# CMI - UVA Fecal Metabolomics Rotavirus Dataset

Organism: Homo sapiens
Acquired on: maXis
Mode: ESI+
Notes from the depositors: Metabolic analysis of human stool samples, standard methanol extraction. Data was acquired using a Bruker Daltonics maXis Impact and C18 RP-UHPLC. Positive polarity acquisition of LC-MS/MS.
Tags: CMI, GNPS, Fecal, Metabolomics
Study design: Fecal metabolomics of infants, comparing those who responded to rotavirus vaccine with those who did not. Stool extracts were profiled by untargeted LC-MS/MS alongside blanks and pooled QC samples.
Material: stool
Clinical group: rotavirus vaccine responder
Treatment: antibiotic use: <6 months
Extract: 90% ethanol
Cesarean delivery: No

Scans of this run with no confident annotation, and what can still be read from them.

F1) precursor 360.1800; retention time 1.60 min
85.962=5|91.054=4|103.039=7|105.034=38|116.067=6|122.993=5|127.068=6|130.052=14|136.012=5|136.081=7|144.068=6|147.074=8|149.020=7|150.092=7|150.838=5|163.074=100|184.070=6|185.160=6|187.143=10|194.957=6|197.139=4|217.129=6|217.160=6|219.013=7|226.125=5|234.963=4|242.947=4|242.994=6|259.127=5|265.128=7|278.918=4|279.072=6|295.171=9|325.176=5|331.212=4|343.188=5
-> Composition C20H26NO5+; not identified further. This scan alone may not settle the call.

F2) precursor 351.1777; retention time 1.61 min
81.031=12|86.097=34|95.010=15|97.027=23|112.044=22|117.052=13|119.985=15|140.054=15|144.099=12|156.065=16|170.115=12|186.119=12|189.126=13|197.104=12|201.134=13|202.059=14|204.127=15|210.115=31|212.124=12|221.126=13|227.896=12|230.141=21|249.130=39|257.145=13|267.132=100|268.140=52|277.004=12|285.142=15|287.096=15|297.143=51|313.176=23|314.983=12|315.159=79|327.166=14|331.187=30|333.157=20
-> Tentative composition C14H27N2O8+. This scan alone may not settle the call.

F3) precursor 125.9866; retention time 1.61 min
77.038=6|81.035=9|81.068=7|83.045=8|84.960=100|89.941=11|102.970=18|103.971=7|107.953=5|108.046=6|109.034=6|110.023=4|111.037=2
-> Reads as calcium adduct ion (CaC3H4NO2+).

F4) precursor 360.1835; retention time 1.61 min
86.095=33|105.033=38 C7H5O+|118.062=8|120.063=7|126.095=9|129.100=8|130.978=8|147.079=11|155.118=8|163.077=100 C10H11O2+|164.080=18|182.120=7|183.109=8|185.136=9|185.156=8|204.084=8|213.158=8|215.090=9|216.127=9|224.148=9|233.070=8|237.025=7|240.940=8|246.145=11|257.994=8|260.166=25 C16H22NO2+|270.178=9|274.091=8|294.140=7|295.096=7|295.174=15|297.138=8|301.151=9|303.076=15|325.187=7|343.172=9
-> Tentative composition C20H26NO5+. This scan alone may not settle the call.
Possible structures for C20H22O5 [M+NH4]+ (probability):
- 30% Di(propylene glycol) dibenzoate, CC(COCC(C)OC(=O)c1ccccc1)OC(=O)c1ccccc1
- 16% 3-(2-benzoyloxypropoxy)propyl benzoate, CC(COCCCOC(=O)c1ccccc1)OC(=O)c1ccccc1
- 3% 2-(2-benzoyloxypropoxy)propyl benzoate, CC(COC(=O)c1ccccc1)OCC(C)OC(=O)c1ccccc1
- 51% something else

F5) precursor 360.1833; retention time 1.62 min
77.037=4|86.096=11 C5H12N+|99.042=5|105.034=34 C7H5O+|110.062=7|123.075=8|130.050=12 C5H8NO3+|131.050=5|132.099=4|143.124=10|147.078=17|150.084=6|152.069=5|163.077=100 C10H11O2+|164.079=16|170.999=5|175.149=5 C13H19+|181.110=4|183.116=5 C14H15+|185.164=5|186.986=4|209.126=5|212.068=5|213.025=5|216.951=4|217.166=6|230.093=4|233.134=4 C18H17+|235.092=6|259.050=5|269.031=4|295.168=9|331.106=5|342.118=6|343.194=10|358.158=7
-> Tentative composition C20H26NO5+. This scan alone may not settle the call.

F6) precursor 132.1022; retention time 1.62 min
84.960=14|86.097=100 C5H12N+|86.959=8|87.099=7|93.018=6|117.960=6|121.034=5|130.068=3|132.103=54 precursor
-> Tentatively Leucine, CC(C)CC(N)C(=O)O or a related isomer (C6H13NO2, [M+H]+). Likely class: Carboxylic acids and derivatives.
Possible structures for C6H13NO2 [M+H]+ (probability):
- 60% Leucine, CC(C)CC(N)C(=O)O
- 6% Isoleucine, CCC(C)C(N)C(=O)O
- 34% something else

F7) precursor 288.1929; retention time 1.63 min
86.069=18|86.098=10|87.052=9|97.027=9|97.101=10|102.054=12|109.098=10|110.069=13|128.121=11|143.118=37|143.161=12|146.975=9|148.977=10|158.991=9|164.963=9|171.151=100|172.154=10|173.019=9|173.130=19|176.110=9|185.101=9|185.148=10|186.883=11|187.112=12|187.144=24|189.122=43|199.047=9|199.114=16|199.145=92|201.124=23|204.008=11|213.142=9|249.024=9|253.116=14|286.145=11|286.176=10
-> Tentative composition C13H26N3O4+. This scan alone may not settle the call.

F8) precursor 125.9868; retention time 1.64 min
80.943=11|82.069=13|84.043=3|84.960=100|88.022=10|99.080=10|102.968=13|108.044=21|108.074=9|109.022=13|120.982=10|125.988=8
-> Reads as calcium adduct ion (CaC3H4NO2+).

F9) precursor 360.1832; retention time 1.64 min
86.096=12 C5H12N+|97.026=7|105.033=34 C7H5O+|116.073=16|116.966=7|122.025=9|138.056=7 C7H8NO2+|138.096=7|143.116=8|147.062=9|149.031=9|150.088=19|152.059=7|153.004=10|154.090=8|158.081=7 C7H12NO3+|163.075=100 C10H11O2+|173.076=11|185.163=7|186.107=7|197.133=7 C15H17+|202.081=7|212.004=10|213.155=8|216.125=16|217.162=8|265.271=8|295.166=23|303.187=7|315.074=8|317.092=8|323.156=8|325.344=8|331.217=12|343.183=8|360.182=7 precursor
-> Tentative composition C20H26NO5+. This scan alone may not settle the call.
Possible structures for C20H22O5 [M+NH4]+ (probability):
- 30% Di(propylene glycol) dibenzoate, CC(COCC(C)OC(=O)c1ccccc1)OC(=O)c1ccccc1
- 14% 3-(2-benzoyloxypropoxy)propyl benzoate, CC(COCCCOC(=O)c1ccccc1)OC(=O)c1ccccc1
- 3% 2-(2-benzoyloxypropoxy)propyl benzoate, CC(COC(=O)c1ccccc1)OCC(C)OC(=O)c1ccccc1
- 53% something else

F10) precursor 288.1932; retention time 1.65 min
84.961=4|86.096=23 C5H12N+|90.055=4 C3H8NO2+|96.081=6 C6H10N+|100.075=8 C5H10NO+|103.000=4|118.965=4|120.066=4|125.095=4|130.089=4|143.124=5|143.156=4|144.961=4|165.088=5 C5H13N2O4+|171.120=6|171.150=100 C9H19N2O+|172.157=16|173.126=9|175.107=6|176.072=4|185.004=4|185.965=5|187.145=12 C9H19N2O2+|189.084=4|189.122=15|191.000=4|199.144=73 C10H19N2O2+|200.094=5|200.154=5|210.163=5|213.158=10|235.014=4|248.138=4|249.004=4|263.068=5|271.194=4
-> Ion C13H26N3O4+, likely [M+H]+ of C13H25N3O4; structure open.

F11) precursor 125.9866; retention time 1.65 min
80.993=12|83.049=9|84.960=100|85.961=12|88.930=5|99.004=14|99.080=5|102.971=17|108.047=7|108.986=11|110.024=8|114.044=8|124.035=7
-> Reads as inorganic or metal-containing ion. This scan alone may not settle the call.

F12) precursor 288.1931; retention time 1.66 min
84.959=4|87.101=5|103.083=5|112.086=4|119.883=3|120.066=5 C4H10NO3+|126.057=3|143.119=19 C7H15N2O+|156.869=3|159.089=4|164.020=3|171.116=5|171.150=100 C9H19N2O+|172.150=19|173.127=9|174.991=4|177.977=4|189.013=3|189.122=19|196.053=4|197.016=3|199.146=49|200.158=5|206.068=5|221.034=3|226.124=3|230.891=3|233.021=3|235.999=4|237.020=3|251.163=3|254.065=4|259.973=6|264.238=5|272.089=4|272.163=9
-> Tentative composition C13H26N3O4+.
Possible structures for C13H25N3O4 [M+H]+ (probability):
- 10% Val-Val-Ala, CC(NC(=O)C(NC(=O)C(N)C(C)C)C(C)C)C(=O)O
- 4% CC(=O)NCCCCC(C(=O)NCCC(=O)O)N(C)C
- 86% something else

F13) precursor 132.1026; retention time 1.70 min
84.955=10|86.096=100 C5H12N+|87.099=9|88.104=10|91.034=8|107.949=7|113.954=7|120.024=9|132.103=69 precursor
-> Tentatively Leucine, CC(C)CC(N)C(=O)O or a related isomer (C6H13NO2, [M+H]+). This scan alone may not settle the call.
Possible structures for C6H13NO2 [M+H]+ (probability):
- 57% Leucine, CC(C)CC(N)C(=O)O
- 5% Isoleucine, CCC(C)C(N)C(=O)O
- 38% something else

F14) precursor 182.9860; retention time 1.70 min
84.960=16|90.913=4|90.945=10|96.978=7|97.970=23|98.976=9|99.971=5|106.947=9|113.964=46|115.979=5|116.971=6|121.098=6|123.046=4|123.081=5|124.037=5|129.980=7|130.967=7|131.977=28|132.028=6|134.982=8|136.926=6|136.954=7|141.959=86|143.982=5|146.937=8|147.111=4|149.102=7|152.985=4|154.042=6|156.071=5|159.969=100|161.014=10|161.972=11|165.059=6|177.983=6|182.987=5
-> Reads as inorganic or metal-containing ion.

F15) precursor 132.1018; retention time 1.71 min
84.959=11|86.096=100 C5H12N+|87.100=3|91.054=4|93.018=4|105.045=5|110.978=3|120.977=5|132.102=40 precursor
-> Tentatively Leucine, CC(C)CC(N)C(=O)O or a related isomer (C6H13NO2, [M+H]+). Likely class: Carboxylic acids and derivatives. This scan alone may not settle the call.
Possible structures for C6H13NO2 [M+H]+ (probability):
- 57% Leucine, CC(C)CC(N)C(=O)O
- 6% Isoleucine, CCC(C)C(N)C(=O)O
- 37% something else
